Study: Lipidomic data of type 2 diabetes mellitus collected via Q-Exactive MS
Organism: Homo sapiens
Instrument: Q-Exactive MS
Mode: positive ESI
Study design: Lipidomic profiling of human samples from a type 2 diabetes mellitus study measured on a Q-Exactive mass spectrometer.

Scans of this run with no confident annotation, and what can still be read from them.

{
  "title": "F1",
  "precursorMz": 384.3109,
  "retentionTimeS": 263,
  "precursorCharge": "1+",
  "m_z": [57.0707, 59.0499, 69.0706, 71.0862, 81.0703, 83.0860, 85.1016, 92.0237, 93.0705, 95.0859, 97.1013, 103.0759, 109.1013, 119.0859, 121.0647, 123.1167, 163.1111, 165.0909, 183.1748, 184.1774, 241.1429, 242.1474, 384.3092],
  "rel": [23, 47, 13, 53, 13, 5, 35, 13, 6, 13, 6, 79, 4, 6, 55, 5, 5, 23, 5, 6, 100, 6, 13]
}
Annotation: Likely formula C22H38O4 ([M+NH4]+, ion C22H42NO4+). (p = 0.98).
Candidates for C22H38O4 [M+NH4]+, with the chance of each: CCCCCCC(C)(C)c1ccc(OCCOCCOCCOC)cc1 (in silico): 0.13; none of these: 0.87

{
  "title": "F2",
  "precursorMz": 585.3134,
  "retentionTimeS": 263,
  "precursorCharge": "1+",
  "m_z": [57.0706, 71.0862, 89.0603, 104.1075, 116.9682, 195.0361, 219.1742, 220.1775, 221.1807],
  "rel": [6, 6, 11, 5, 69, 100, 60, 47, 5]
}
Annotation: Small ions: 89.0603 C4H9O2+, 71.0862 C5H11+. No confident formula. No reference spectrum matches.

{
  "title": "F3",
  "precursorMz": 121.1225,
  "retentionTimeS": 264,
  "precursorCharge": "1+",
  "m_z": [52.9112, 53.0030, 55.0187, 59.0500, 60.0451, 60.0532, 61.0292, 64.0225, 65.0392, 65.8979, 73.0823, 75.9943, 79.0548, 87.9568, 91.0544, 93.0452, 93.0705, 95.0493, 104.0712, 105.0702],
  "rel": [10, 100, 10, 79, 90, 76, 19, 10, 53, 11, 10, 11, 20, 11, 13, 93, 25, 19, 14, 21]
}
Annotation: No confident formula. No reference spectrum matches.

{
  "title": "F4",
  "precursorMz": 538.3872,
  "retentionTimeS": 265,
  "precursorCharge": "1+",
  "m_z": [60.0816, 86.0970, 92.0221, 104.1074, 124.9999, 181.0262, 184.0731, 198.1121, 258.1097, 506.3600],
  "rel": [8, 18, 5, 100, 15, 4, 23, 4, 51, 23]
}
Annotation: Probably LPC 19:0, C27H56NO7P, as [M+H]+. (p = 0.76)

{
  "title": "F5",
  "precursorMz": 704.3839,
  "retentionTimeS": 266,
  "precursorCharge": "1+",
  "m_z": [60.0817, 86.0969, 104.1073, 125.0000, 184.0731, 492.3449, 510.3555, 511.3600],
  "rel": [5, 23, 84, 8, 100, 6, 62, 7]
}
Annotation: Small ions: 104.1073 C5H14NO+, 86.0969 C5H12N+. No confident formula. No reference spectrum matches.

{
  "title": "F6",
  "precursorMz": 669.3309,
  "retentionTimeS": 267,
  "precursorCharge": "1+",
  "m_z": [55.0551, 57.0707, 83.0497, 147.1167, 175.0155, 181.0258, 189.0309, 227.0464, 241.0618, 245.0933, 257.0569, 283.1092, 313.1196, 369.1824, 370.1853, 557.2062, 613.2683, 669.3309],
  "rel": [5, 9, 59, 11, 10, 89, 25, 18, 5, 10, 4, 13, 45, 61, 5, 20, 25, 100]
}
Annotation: Likely formula C34H54O9P2 ([M+H]+, ion C34H55O9P2+). (p = 0.85).
Candidates for C34H54O9P2 [M+H]+, with the chance of each: COP(=O)(OCC1(CO)COP(=O)(Oc2ccc(C(C)(C)C)cc2C(C)(C)C)OC1)Oc1ccc(C(C)(C)C)cc1C(C)(C)C (in silico): 0.19; none of these: 0.81

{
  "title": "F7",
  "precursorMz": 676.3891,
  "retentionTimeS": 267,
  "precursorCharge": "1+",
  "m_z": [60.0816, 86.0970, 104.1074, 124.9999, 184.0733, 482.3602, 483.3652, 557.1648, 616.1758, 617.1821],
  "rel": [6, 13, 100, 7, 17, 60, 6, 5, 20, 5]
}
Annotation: Small ions: 104.1074 C5H14NO+, 86.0970 C5H12N+. No confident formula. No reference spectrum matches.

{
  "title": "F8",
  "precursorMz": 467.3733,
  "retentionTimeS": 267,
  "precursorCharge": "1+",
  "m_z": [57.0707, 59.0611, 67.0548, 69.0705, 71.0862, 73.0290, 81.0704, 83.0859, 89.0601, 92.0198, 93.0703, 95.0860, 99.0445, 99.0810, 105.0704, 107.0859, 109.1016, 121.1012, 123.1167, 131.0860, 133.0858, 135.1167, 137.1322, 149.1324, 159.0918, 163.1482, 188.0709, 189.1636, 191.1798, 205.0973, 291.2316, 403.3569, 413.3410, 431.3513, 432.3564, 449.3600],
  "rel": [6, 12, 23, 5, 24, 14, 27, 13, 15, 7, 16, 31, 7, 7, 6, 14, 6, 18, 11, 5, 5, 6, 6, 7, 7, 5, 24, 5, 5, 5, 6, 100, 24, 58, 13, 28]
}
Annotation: Ion formula probably C28H51O5+.
